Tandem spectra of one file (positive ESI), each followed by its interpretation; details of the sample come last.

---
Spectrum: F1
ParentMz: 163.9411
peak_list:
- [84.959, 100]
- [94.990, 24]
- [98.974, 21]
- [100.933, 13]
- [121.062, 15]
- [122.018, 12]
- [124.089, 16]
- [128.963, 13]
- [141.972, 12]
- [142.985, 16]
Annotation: No confident match or formula. Retention time: 72 s.

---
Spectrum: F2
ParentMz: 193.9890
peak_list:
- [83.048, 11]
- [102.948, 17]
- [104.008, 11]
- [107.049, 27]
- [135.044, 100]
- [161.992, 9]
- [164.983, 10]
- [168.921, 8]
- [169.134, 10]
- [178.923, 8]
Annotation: No annotation. Retention time: 104 s.

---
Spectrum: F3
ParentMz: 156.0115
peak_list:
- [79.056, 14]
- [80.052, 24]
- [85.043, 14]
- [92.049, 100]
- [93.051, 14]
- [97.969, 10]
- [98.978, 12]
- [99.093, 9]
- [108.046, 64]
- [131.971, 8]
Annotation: Ion formula C6H6NO2S+; adduct and structure open. This scan alone may not settle the call. Retention time: 172 s.

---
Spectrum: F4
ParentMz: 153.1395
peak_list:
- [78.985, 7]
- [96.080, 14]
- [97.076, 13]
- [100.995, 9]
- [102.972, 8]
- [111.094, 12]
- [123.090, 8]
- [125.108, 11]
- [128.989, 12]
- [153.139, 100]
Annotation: Precursor loses C2H4 to 125.108, C4H8 to 97.076. Assigned ions: 125.108 C7H13N2+, 97.076 C5H9N2+, 96.080 C6H10N+. Best ion formula, uncertain: C9H17N2+. Retention time: 221 s.

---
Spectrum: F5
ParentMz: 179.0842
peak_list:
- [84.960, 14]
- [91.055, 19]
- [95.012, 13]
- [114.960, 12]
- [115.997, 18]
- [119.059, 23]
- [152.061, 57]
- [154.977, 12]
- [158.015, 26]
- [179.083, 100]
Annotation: Fragments with one fitting formula: 91.055 C7H7+. Retention time: 223 s.

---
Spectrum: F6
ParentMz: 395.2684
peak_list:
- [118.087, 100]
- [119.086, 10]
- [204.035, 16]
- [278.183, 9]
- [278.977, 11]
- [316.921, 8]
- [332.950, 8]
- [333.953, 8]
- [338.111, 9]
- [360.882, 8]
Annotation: Fragments with one fitting formula: 119.086 C9H11+, 118.087 C5H12NO2+. Retention time: 226 s.

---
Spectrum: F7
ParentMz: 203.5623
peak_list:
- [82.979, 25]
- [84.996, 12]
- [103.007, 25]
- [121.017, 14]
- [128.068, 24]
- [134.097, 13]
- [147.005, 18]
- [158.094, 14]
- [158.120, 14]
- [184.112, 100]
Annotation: No annotation. Retention time: 323 s.

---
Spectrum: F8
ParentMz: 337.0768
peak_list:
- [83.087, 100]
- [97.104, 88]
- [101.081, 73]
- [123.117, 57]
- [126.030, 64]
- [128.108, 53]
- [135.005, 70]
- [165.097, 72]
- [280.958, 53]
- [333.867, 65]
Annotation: Fragments with one fitting formula: 123.117 C9H15+. Retention time: 356 s.

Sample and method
Instrument: maXis
Run type: pooled QC
Method: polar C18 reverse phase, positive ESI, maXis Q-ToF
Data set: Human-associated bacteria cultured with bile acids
